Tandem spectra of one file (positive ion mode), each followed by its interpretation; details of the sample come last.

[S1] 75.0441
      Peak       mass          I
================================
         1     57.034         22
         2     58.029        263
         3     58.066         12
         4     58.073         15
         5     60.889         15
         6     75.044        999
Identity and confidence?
C3H7O2+; most likely C3H6O2 as [M+H]+. No structure assigned. tR 727 s.

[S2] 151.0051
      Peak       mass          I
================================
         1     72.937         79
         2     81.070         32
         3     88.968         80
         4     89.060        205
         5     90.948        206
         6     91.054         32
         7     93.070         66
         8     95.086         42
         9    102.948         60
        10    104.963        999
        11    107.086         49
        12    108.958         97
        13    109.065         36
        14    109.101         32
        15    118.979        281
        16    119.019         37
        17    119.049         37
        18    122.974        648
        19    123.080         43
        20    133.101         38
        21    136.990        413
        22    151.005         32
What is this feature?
Reads as inorganic or metal-containing ion. tR 728 s.

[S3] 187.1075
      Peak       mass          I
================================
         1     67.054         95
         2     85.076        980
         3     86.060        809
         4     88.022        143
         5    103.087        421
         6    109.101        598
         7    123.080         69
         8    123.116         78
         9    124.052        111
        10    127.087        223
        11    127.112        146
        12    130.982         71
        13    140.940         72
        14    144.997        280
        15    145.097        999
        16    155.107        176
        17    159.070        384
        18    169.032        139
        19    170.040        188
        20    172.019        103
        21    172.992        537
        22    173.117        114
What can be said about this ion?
[M+H]+ of C8H14N2O3; best candidate, uncertain: N-[2-(diacetylamino)ethyl]acetamide, CC(=O)NCCN(C(C)=O)C(C)=O. tR 728 s.
Peaks:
  67.054: C5H7+ (loss of C3H8N2O3)
  85.076: C4H9N2+ (loss of C4H6O3)
  86.060: C4H8NO+ (loss of C4H7NO2)
  103.087: C4H11N2O+ (loss of C4H4O2)
  124.052: C7H8O2+•
  127.087: C6H11N2O+ (loss of C2H4O2)
  145.097: C6H13N2O2+ (loss of C2H2O)
Chance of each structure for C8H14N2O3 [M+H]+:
  N-[2-(diacetylamino)ethyl]acetamide, CC(=O)NCCN(C(C)=O)C(C)=O (0.63)
  other (0.37)

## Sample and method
Instrument: Q Exactive HF
Method: LC-HRMS Q Exactive HF, positive mode
Extract: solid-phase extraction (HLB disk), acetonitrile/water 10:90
Setting: river, Luxembourg monitoring
Material: river surface water
Project: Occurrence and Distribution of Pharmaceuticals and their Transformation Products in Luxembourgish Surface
